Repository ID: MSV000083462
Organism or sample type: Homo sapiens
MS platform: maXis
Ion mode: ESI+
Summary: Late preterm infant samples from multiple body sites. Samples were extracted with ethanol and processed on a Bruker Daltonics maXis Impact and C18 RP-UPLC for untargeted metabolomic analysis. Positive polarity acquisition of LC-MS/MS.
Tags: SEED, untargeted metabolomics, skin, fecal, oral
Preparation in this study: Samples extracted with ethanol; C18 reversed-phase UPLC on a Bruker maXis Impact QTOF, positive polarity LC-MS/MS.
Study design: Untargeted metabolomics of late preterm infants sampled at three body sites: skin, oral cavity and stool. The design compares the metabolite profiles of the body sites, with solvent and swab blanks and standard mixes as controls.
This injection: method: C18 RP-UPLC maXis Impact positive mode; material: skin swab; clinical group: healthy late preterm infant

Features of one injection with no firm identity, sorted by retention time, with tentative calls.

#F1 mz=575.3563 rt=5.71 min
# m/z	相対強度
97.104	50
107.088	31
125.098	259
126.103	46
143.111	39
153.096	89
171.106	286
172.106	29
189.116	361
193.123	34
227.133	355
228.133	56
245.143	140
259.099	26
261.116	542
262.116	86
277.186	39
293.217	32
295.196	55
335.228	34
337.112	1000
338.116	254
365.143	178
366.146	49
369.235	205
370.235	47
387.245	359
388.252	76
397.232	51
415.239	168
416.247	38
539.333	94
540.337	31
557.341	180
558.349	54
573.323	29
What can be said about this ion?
Ion formula probably C28H51N2O10+. This spectrum alone may not be enough to confirm it.
Peak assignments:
- 337.112 C13H21O10+
- 365.143 C15H25O10+
- 387.245 C19H35N2O6+ (C9H16O4 lost)
- 397.232 C20H33N2O6+ (C8H18O4 lost)
- 539.333 C28H47N2O8+ (2 H2O lost)
- 557.341 C28H49N2O9+ (H2O lost)

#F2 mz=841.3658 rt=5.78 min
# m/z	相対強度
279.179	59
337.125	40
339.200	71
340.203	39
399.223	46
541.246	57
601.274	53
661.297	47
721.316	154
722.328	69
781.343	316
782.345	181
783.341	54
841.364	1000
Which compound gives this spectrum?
Neutral losses: C2H4O2 to 781.343, C6H12O6 to 661.297.

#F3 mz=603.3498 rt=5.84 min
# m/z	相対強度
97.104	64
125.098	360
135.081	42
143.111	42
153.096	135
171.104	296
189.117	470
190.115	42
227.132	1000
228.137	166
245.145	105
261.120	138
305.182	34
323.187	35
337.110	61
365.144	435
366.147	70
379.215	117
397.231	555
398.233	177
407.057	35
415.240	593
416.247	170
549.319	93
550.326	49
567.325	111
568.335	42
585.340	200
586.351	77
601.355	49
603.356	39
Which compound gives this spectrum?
Neutral losses: H2O to 585.340, 2 H2O to 567.325.

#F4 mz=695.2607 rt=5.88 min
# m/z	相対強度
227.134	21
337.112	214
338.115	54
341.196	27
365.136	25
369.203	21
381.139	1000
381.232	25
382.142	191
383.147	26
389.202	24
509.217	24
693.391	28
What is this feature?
Candidate ion formulas, none certain: C33H43O16+ 0.17.

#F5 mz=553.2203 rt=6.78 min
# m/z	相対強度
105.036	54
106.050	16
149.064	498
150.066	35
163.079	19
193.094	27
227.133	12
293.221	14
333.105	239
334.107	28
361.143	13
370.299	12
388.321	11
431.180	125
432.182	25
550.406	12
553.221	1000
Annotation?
Candidate ion formulas, none certain: C30H37N2O4S2+ 0.10.

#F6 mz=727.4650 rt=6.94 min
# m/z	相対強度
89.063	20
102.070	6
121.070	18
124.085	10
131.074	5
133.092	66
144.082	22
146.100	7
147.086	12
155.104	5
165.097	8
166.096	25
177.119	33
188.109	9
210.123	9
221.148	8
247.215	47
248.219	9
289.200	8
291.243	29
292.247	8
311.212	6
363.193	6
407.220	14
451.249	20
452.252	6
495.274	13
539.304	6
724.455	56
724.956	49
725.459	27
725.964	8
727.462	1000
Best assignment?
Ion formula probably C37H68NaO12+. This ion alone may not settle the call.

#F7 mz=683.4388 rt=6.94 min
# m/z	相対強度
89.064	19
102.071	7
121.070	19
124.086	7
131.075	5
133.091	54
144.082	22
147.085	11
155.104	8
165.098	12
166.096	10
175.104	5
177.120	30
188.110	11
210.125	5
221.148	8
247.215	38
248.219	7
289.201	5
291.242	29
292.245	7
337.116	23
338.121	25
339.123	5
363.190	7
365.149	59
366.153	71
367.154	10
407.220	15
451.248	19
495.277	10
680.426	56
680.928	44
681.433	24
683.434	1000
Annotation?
Ion formula probably C35H64NaO11+. A better scan would help confirm this.

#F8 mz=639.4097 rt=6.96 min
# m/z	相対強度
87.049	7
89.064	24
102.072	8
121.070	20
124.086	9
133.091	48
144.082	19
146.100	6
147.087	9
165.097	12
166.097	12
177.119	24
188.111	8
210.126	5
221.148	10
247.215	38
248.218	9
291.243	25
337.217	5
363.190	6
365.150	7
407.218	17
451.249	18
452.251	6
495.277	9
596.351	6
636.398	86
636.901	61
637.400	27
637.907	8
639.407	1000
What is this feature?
Ion formula probably C33H60NaO10+. A better scan would help confirm this.

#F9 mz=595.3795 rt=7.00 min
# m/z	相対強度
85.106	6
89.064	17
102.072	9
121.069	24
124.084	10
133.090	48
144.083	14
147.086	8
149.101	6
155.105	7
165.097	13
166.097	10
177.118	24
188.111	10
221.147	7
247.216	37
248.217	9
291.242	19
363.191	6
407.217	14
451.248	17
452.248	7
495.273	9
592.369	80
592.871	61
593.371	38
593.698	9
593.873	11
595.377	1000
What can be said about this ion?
Ion formula probably C31H56NaO9+. A better scan would help confirm this.

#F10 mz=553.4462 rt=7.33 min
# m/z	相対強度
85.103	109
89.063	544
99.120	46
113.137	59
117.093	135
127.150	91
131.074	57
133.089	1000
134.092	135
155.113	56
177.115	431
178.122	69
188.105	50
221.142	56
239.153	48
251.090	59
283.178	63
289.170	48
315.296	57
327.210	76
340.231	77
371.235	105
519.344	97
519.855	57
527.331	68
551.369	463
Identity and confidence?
Ion formula probably C28H61N2O8+. This ion alone may not settle the call.
Peak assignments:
- 85.103 C6H13+
- 117.093 C6H13O2+
- 127.150 C9H19+
- 178.122 C11H16NO+
- 239.153 C16H19N2+
- 327.210 C13H31N2O7+
- 340.231 C15H34NO7+
- 371.235 C15H35N2O8+ (C13H26 lost)

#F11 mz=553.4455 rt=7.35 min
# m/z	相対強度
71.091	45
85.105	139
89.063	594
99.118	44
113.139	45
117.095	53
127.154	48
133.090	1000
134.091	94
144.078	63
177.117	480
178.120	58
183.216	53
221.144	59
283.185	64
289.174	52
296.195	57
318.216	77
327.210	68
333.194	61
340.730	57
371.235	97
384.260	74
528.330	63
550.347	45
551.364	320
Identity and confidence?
Ion formula probably C28H61N2O8+. This ion alone may not settle the call.
Peak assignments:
- 99.118 C7H15+
- 283.185 C11H27N2O6+
- 327.210 C13H31N2O7+
- 371.235 C15H35N2O8+ (C13H26 lost)
- 384.260 C17H38NO8+ (C11H23N lost)

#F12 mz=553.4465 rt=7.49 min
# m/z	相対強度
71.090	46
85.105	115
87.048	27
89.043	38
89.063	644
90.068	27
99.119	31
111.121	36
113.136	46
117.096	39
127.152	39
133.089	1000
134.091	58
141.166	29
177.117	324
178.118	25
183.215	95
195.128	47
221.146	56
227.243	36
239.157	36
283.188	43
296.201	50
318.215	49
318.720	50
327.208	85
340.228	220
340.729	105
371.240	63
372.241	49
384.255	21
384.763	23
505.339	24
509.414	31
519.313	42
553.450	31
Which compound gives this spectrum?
Ion formula probably C28H61N2O8+. This ion alone may not settle the call.
Peak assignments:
- 296.201 C20H26NO+
- 371.240 C15H35N2O8+ (C13H26 lost)

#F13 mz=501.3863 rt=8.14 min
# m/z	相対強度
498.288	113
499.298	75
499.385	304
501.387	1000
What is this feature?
Ion formula probably C30H54NaO4+. This ion alone may not settle the call.

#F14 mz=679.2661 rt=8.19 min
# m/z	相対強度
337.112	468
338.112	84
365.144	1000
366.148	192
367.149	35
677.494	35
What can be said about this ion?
Candidate ion formulas, none certain: C33H43O15+ 0.09.

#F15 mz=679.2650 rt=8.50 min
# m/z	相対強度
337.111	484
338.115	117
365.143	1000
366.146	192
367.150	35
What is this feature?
Candidate ion formulas, none certain: C33H43O15+ 0.18.
